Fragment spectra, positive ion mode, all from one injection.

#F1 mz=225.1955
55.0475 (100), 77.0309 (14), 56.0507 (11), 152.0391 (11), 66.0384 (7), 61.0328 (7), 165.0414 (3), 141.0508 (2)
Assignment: Tentative composition C13H25N2O+. A better scan would help confirm this. Much of the strong signal is not assigned to this ion. It comes off at 2.0 min.

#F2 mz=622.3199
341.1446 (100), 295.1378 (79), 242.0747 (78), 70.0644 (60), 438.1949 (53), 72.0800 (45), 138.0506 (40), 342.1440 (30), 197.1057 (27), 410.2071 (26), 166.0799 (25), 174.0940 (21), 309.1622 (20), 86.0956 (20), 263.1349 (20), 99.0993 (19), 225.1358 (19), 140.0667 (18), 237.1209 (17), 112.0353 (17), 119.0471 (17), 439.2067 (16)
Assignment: By mass alone: 86.0956 C5H12N+, 72.0800 C4H10N+, 70.0644 C4H8N+. Commonly read as 86.0956 (leucine or isoleucine immonium), 70.0644 (proline immonium), though other structures fit. No formula scored well. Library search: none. It comes off at 2.0 min.

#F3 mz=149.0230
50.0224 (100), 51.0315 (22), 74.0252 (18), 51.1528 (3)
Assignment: Tentative composition C8H5O3+. Much of the strong signal is not assigned to this ion. It comes off at 2.0 min.

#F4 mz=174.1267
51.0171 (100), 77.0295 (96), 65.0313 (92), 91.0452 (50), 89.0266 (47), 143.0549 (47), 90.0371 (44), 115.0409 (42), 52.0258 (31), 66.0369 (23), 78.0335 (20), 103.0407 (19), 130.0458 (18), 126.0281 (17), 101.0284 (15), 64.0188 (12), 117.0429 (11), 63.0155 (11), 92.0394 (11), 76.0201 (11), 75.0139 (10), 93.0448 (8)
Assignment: Tentative composition C12H16N+. Much of the strong signal is not assigned to this ion. It comes off at 2.1 min.

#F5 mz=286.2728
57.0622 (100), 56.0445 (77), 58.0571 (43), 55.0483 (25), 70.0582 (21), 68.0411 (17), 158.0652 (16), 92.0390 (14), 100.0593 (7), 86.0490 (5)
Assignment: Tentative composition C17H36NO2+. Much of the strong signal is not assigned to this ion. It comes off at 2.1 min.

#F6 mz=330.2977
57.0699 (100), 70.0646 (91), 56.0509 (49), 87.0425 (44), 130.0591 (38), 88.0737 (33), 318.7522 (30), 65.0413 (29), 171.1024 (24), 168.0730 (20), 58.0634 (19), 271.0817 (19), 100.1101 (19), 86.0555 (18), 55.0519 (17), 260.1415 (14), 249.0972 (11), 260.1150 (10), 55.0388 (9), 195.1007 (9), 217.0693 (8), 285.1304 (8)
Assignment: Peaks explained: 70.0646 C4H8N+, 57.0699 C4H9+. Tentative composition C19H40NO3+. Estimated probability 0.84. It comes off at 2.1 min.

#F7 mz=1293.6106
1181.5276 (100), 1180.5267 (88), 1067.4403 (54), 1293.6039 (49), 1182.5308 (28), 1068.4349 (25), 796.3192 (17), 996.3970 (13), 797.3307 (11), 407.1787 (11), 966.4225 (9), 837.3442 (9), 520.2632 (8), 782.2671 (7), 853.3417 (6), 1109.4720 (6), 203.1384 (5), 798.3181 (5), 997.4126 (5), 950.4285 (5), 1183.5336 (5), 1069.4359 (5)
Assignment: Tentatively Actinomycin X0(beta), Cc1c2oc3c(C)ccc(C(=O)NC4C(=O)NC(C(C)C)C(=O)N5CCCC5C(=O)N(C)CC(=O)N(C)C(C(C)C)C(=O)OC4C)c3nc-2c(C(=O)NC2C(=O)NC(C(C)C)C(=O)N3CC(O)CC3C(=O)N(C)CC(=O)N(C)C(C(C)C)C(=O)OC2C)c(N)c1=O or a related isomer (C62H86N12O17, [M+Na]+). Estimated probability 0.54. It comes off at 2.2 min.
Possible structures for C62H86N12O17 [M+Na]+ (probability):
- Actinomycin X0(beta), Cc1c2oc3c(C)ccc(C(=O)NC4C(=O)NC(C(C)C)C(=O)N5CCCC5C(=O)N(C)CC(=O)N(C)C(C(C)C)C(=O)OC4C)c3nc-2c(C(=O)NC2C(=O)NC(C(C)C)C(=O)N3CC(O)CC3C(=O)N(C)CC(=O)N(C)C(C(C)C)C(=O)OC2C)c(N)c1=O 0.21
- Cc1c2oc3c(C)ccc(C(=O)NC4C(=O)NC(C(C)C)C(=O)N5CC(O)CC5C(=O)N(C)CC(=O)N(C)C(C(C)C)C(=O)OC4C)c3nc-2c(C(=O)NC2C(=O)NC(C(C)C)C(=O)N3CCCC3C(=O)N(C)CC(=O)N(C)C(C(C)C)C(=O)OC2C)c(N)c1=O 0.07
- not listed 0.72

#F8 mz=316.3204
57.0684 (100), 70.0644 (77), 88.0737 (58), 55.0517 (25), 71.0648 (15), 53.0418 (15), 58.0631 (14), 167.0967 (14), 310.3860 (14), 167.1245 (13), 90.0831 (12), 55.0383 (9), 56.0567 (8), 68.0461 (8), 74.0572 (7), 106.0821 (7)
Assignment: The ion is C19H42NO2+. A better scan would help confirm this. Much of the strong signal is not assigned to this ion. It comes off at 2.3 min.

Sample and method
Sample origin: Antarctic bacteria
MS platform: Agilent QTOF
Data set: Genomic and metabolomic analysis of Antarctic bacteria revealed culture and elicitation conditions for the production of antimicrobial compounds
